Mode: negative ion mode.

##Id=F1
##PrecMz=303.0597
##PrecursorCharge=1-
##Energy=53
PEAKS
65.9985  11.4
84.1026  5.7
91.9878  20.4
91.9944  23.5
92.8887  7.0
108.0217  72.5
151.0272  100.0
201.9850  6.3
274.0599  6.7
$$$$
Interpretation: The ion at 151.0272 would be the monomer if this is a proton-bound dimer. Candidate ion formulas, none certain: C7H16N2O9P- (53% of fragment height). Retention 306 s.

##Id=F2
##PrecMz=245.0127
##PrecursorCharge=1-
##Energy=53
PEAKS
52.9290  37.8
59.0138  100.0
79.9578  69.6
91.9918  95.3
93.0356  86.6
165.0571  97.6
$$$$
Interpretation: Fragments: 93.0356 C6H5O-, 59.0138 C2H3O2-. Tentatively 3-[4-(sulfooxy)phenyl]propanoic acid, O=C(O)CCc1ccc(OS(=O)(=O)O)cc1 (C9H10O6S, [M-H]-). (p = 0.58). Retention 202 s.
Chance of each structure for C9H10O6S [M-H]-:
- 3-[4-(sulfooxy)phenyl]propanoic acid, O=C(O)CCc1ccc(OS(=O)(=O)O)cc1 0.58
- other 0.42

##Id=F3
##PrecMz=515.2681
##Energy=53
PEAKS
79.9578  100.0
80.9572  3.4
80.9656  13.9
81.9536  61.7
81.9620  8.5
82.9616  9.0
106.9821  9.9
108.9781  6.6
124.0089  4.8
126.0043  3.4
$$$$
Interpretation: Main product ions: 108.9781 CHO6-, 80.9656 HO3S-. Tentative composition C26H43O8S-. Class: Steroids and steroid derivatives. (p = 0.79) The spectrum may be mixed. Retention 366 s.
Chance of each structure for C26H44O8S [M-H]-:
- CC(CCC(=O)OCCS(=O)(=O)O)C1CCC2C3C(O)CC4CC(O)CCC4(C)C3CC(O)C12C 0.22
- CC(CCC(=O)OCCS(=O)(=O)O)C1CCC2C3C(O)C(O)C4CC(O)CCC4(C)C3CCC12C (in silico) 0.03
- other 0.75

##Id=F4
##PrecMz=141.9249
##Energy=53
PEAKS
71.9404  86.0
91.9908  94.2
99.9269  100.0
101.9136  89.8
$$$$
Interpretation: Reads as inorganic or metal-containing ion. (p = 0.65). Retention 242 s.

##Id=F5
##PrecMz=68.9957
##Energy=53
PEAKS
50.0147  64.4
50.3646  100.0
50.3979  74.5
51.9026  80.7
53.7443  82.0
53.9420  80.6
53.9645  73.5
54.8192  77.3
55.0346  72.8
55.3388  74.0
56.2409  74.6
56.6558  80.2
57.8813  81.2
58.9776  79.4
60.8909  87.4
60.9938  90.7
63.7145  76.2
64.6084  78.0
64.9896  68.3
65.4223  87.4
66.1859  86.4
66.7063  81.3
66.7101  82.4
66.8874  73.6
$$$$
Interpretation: Reads as inorganic or metal-containing ion. (p = 0.65). Retention 332 s.

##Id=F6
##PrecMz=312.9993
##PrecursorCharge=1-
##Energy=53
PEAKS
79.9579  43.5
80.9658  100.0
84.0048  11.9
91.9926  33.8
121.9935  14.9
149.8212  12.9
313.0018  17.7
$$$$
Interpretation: Reads as inorganic or metal-containing ion. This scan alone may not settle the call. (p = 0.78). Retention 363 s.

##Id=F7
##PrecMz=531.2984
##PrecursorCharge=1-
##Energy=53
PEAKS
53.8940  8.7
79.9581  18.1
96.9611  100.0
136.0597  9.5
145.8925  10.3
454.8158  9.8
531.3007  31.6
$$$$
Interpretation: C27H47O8S-; most likely C27H48O8S as [M-H]-. No structure assigned. Class: Steroids and steroid derivatives. This scan alone may not settle the call. (p = 0.76). Retention 359 s.
Chance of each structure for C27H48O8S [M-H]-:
- CC(C)C(O)CCC(C)C1CC(OS(=O)(=O)O)C2C3CC(O)C4(O)CC(O)CCC4(C)C3CCC12C 0.09
- 5b-Cyprinol sulfate, CC(CCCC(CO)COS(=O)(=O)O)C1CCC2C3C(O)CC4CC(O)CCC4(C)C3CC(O)C12C 0.06
- CC(C)CCCC(C)C1C(OS(=O)(=O)O)C(O)C2C3CC(O)C4(O)CC(O)CCC4(C)C3CCC21C 0.03
- CC(CCCC(CO)COS(=O)(=O)O)C1CCC2C3C(O)CC4CC(O)CCC4(C)C3C(O)CC12C 0.03
- CC(C)C(CCC(C)C1CC(O)C2C3CC(O)C4(O)CC(O)CCC4(C)C3CCC12C)OS(=O)(=O)O 0.03
- other 0.76

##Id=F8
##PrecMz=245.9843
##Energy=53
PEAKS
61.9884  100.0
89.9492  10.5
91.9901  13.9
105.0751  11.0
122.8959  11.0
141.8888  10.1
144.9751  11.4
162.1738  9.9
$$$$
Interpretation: Candidate ion formulas, none certain: C4H9NO7PS- (30% of fragment height). Retention 225 s.

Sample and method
Mass spectrometer: Thermo Q Exactive Orbitrap
Run type: pooled QC
This injection: treatment group: Quality Control; chromatography: HILIC; Merck SeQuant ZIC-HILIC (150 x 2.1 mm, 5 µm); sample source: Quality Control
Study: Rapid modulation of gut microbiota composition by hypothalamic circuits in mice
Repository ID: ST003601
